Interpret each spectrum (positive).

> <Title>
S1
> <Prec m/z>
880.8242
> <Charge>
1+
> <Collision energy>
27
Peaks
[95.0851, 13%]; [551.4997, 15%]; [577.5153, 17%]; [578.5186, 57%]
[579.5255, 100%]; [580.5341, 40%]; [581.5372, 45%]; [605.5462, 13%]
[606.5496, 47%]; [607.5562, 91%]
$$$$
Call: The ion is C55H108NO6+. What was isolated is the M+2 isotope of that ion. Retention 955 s.

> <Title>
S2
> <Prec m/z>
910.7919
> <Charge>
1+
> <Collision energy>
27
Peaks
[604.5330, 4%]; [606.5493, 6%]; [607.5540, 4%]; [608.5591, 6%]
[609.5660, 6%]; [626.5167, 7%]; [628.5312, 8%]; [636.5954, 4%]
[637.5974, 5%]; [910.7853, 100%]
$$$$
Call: Tentative composition C57H106NaO6+. What was isolated is the M+1 isotope of that ion. Retention 956 s.

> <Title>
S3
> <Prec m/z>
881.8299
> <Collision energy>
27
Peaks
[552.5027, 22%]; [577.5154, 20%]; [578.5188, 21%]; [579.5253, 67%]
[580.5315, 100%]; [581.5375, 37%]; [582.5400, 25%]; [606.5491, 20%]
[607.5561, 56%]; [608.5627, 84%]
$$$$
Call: The ion is C54H109N2O6+. Another ion of the same compound would help confirm this. Retention 956 s.

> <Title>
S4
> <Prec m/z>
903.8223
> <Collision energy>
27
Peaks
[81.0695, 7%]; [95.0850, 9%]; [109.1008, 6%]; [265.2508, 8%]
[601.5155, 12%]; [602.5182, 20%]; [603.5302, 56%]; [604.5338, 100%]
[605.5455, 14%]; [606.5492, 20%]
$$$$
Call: The ion is C57H108NO6+. What was isolated is the M+1 isotope of that ion. Retention 956 s.

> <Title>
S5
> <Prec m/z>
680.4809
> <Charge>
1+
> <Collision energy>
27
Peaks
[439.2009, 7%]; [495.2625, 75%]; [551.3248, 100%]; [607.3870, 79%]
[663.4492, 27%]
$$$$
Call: Likely Tris(2,4-di-tert-butylphenyl)phosphate, CC(C)(C)c1ccc(OP(=O)(Oc2ccc(C(C)(C)C)cc2C(C)(C)C)Oc2ccc(C(C)(C)C)cc2C(C)(C)C)c(C(C)(C)C)c1 or a close isomer (C42H63O4P, [M+NH4]+). Retention 956 s.
Structure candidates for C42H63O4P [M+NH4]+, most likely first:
  0.40 Tris(2,4-di-tert-butylphenyl)phosphate, CC(C)(C)c1ccc(OP(=O)(Oc2ccc(C(C)(C)C)cc2C(C)(C)C)Oc2ccc(C(C)(C)C)cc2C(C)(C)C)c(C(C)(C)C)c1
  0.04 tris(3,5-ditert-butylphenyl) phosphate, CC(C)(C)c1cc(OP(=O)(Oc2cc(C(C)(C)C)cc(C(C)(C)C)c2)Oc2cc(C(C)(C)C)cc(C(C)(C)C)c2)cc(C(C)(C)C)c1
  0.56 other
Annotated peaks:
  439.2009 C26H32O4P+
  495.2625 C30H40O4P+
  551.3248 C34H48O4P+
  607.3870 C38H56O4P+ (C4H11N lost)
  663.4492 C42H64O4P+ (NH3 lost)

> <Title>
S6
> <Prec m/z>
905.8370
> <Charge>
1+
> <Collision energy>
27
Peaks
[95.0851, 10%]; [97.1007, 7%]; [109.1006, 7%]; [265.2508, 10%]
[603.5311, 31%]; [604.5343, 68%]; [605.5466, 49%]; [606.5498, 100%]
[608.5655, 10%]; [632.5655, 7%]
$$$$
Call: The ion is C57H110NO6+. What was isolated is the M+1 isotope of that ion. Retention 957 s.

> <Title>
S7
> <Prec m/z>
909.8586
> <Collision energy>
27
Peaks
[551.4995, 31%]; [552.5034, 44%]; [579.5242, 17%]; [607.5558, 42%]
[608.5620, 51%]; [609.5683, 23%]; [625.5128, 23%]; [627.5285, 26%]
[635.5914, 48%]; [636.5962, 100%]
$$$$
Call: The ion is C56H113N2O6+. Another ion of the same compound would help confirm this. The spectrum may be mixed. Retention 958 s.

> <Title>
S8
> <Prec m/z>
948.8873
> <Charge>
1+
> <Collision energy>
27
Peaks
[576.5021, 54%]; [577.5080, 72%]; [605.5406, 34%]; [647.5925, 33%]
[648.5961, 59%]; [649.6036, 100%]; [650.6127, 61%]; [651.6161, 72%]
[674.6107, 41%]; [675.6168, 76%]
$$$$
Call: The ion is C60H116NO6+. What was isolated is the M+2 isotope of that ion. Retention 959 s.

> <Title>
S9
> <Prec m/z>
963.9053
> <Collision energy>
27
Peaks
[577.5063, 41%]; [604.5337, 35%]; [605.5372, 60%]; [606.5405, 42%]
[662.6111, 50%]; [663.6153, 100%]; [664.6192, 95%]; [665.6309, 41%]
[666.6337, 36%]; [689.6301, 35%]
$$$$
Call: The ion is C60H119N2O6+. Another ion of the same compound would help confirm this. Retention 959 s.
Annotated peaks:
  606.5405 C38H72NO4+
  664.6192 C42H82NO4+
  666.6337 C42H84NO4+
  689.6301 C44H83NO4+•

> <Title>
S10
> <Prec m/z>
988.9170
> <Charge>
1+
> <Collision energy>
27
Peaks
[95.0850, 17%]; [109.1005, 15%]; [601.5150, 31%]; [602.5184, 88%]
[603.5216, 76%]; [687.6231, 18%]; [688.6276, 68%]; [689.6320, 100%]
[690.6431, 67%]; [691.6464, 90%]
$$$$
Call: The ion is C63H120NO6+. What was isolated is the M+2 isotope of that ion. Retention 960 s.

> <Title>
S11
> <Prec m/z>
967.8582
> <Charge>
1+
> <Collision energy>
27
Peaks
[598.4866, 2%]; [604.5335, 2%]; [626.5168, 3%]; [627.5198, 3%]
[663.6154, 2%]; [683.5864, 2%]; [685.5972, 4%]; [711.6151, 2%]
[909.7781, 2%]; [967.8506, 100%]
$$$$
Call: Tentative composition C61H114NaO6+. What was isolated is the M+2 isotope of that ion. Retention 960 s.

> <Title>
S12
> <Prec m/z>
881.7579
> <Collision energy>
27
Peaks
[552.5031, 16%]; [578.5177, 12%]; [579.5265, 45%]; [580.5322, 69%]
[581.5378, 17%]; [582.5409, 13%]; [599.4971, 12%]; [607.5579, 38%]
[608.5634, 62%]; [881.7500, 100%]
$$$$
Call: The ion is C55H102NaO6+. This scan alone may not settle the call. The spectrum may be mixed. Retention 960 s.

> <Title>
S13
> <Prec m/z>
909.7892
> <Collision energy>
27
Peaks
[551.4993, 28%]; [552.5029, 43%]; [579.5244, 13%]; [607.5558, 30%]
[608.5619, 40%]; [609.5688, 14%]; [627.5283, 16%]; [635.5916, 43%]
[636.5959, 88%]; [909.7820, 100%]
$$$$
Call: Tentative composition C57H106NaO6+. This scan alone may not settle the call. Much of the strong signal is not assigned to this ion. The spectrum may be mixed. Retention 961 s.

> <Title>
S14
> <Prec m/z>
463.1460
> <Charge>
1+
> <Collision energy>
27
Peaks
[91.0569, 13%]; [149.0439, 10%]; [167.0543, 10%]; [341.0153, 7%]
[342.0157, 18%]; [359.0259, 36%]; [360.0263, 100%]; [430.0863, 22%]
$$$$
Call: Likely siloxane background ion. This scan alone may not settle the call. Retention 961 s.

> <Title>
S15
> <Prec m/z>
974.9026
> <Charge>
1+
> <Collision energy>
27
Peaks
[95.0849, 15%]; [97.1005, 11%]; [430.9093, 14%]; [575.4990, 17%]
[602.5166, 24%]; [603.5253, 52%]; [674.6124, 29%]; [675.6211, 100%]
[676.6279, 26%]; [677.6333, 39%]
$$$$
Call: The ion is C62H118NO6+. What was isolated is the M+2 isotope of that ion. Retention 962 s.

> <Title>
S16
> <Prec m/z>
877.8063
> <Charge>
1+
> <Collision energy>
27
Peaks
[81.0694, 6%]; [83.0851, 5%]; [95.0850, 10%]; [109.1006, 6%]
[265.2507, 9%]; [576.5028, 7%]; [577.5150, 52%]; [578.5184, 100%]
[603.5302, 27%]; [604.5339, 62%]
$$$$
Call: The ion is C55H106NO6+. What was isolated is the M+1 isotope of that ion. Retention 962 s.

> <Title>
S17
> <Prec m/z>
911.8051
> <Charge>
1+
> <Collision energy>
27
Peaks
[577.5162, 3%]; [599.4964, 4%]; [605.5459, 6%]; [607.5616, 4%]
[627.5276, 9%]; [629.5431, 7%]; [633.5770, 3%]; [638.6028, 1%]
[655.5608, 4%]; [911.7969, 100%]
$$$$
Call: C57H108NaO6+; most likely C57H108O6 as [M+Na]+. No structure assigned. Retention 963 s.
Annotated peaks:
  577.5162 C37H69O4+
  599.4964 C37H68NaO4+
  627.5276 C39H72NaO4+
  629.5431 C39H74NaO4+
  655.5608 C41H76NaO4+
  911.7969 C57H108NaO6+ (precursor)

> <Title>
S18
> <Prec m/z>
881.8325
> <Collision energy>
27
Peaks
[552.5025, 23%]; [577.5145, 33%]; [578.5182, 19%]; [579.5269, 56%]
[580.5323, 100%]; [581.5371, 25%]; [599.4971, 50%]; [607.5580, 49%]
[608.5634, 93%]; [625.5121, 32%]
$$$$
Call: Tentative composition C54H109N2O6+. Another ion of the same compound would help confirm this. The spectrum may be mixed. Retention 963 s.

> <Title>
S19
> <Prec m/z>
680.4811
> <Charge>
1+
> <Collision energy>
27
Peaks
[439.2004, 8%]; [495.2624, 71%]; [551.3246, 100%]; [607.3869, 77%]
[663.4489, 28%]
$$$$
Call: Likely Tris(2,4-di-tert-butylphenyl)phosphate, CC(C)(C)c1ccc(OP(=O)(Oc2ccc(C(C)(C)C)cc2C(C)(C)C)Oc2ccc(C(C)(C)C)cc2C(C)(C)C)c(C(C)(C)C)c1 or a close isomer (C42H63O4P, [M+NH4]+). Retention 963 s.
Structure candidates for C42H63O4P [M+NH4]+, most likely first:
  0.41 Tris(2,4-di-tert-butylphenyl)phosphate, CC(C)(C)c1ccc(OP(=O)(Oc2ccc(C(C)(C)C)cc2C(C)(C)C)Oc2ccc(C(C)(C)C)cc2C(C)(C)C)c(C(C)(C)C)c1
  0.04 tris(3,5-ditert-butylphenyl) phosphate, CC(C)(C)c1cc(OP(=O)(Oc2cc(C(C)(C)C)cc(C(C)(C)C)c2)Oc2cc(C(C)(C)C)cc(C(C)(C)C)c2)cc(C(C)(C)C)c1
  0.55 other
Annotated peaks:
  439.2004 C26H32O4P+
  495.2624 C30H40O4P+
  551.3246 C34H48O4P+
  607.3869 C38H56O4P+ (C4H11N lost)
  663.4489 C42H64O4P+ (NH3 lost)

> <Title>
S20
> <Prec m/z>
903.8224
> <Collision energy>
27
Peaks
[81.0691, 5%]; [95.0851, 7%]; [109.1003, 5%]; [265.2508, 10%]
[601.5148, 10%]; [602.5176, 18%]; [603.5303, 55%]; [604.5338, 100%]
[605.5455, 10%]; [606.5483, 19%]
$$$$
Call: The ion is C57H108NO6+. What was isolated is the M+1 isotope of that ion. Retention 963 s.

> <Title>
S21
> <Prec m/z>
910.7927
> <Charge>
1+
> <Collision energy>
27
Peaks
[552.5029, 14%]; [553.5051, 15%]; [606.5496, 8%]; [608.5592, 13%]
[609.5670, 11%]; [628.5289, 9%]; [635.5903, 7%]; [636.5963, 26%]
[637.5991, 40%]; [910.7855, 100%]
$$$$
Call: Tentative composition C57H106NaO6+. What was isolated is the M+1 isotope of that ion. Retention 963 s.

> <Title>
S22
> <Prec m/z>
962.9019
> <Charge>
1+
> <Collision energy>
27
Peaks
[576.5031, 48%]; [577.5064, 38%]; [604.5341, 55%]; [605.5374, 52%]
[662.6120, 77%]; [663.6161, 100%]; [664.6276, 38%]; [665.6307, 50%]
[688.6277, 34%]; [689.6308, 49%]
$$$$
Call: The ion is C61H118NO6+. What was isolated is the M+2 isotope of that ion. Retention 965 s.

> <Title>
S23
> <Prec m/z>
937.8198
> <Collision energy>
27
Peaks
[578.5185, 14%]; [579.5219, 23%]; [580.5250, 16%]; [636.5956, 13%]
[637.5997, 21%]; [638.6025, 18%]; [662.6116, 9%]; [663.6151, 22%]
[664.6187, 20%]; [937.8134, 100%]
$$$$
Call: Tentative composition C59H110NaO6+. The spectrum may be mixed. Retention 965 s.

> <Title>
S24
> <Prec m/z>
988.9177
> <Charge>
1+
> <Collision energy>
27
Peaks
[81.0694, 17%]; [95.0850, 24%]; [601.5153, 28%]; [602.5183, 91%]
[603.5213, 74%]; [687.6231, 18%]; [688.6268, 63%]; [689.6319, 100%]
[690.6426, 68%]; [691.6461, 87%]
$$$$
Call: The ion is C63H120NO6+. What was isolated is the M+2 isotope of that ion. Retention 966 s.

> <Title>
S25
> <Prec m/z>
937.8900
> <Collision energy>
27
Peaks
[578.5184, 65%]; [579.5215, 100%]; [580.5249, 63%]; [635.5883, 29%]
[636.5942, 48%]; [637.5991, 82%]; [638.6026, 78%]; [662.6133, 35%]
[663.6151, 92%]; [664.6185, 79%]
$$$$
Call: The ion is C58H117N2O6+. Another ion of the same compound would help confirm this. Retention 966 s.

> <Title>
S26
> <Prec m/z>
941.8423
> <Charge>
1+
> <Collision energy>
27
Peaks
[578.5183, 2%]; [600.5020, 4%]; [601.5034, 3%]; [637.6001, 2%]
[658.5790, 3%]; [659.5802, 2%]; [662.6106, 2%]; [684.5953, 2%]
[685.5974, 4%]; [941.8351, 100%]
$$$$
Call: The ion is C59H112NaO6+. What was isolated is the M+2 isotope of that ion. Retention 967 s.

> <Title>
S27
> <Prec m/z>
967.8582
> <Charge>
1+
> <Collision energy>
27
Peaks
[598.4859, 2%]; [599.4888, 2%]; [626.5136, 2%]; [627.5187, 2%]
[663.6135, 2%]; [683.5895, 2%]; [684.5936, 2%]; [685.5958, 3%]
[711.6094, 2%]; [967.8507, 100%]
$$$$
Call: Tentative composition C61H114NaO6+. What was isolated is the M+2 isotope of that ion. Retention 967 s.

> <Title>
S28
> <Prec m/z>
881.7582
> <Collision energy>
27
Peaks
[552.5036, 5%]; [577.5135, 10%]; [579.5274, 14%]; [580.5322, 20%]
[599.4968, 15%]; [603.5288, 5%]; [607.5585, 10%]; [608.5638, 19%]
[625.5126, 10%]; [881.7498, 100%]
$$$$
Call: The ion is C55H102NaO6+. Retention 967 s.
Annotated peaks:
  579.5274 C35H72NaO4+
  599.4968 C37H68NaO4+
  607.5585 C37H76NaO4+
  625.5126 C39H70NaO4+
  881.7498 C55H102NaO6+ (precursor)

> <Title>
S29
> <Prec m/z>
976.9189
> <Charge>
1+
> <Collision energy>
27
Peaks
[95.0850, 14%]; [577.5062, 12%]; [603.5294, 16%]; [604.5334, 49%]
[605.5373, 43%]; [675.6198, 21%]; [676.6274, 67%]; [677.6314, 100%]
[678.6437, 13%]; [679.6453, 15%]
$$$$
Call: The ion is C62H120NO6+. What was isolated is the M+2 isotope of that ion. Retention 968 s.

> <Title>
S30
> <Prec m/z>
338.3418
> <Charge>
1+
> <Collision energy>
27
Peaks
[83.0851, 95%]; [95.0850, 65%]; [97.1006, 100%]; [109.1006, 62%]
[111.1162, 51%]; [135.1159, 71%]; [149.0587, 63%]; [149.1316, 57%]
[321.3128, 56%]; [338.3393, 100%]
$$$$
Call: C22H44NO+; most likely C22H43NO as [M+H]+. No structure assigned. Class: Fatty Acyls. Retention 969 s.
Annotated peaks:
  83.0851 C6H11+
  95.0850 C7H11+
  97.1006 C7H13+
  109.1006 C8H13+
  111.1162 C8H15+
  135.1159 C10H15+
  149.1316 C11H17+
  321.3128 C22H41O+ (NH3 lost)
  338.3393 C22H44NO+ (precursor)

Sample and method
Organism: Helicoverpa armigera
Acquired on: Thermo Fusion Tribrid Orbitrap
Study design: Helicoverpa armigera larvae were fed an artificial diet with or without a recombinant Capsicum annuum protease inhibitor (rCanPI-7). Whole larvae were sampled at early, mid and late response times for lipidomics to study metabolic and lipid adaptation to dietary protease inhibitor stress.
Method: positive mode
Time: late response (48 h)
Treatment: artificial diet (control)
Medium: artificial diet
Material: whole larvae
Study: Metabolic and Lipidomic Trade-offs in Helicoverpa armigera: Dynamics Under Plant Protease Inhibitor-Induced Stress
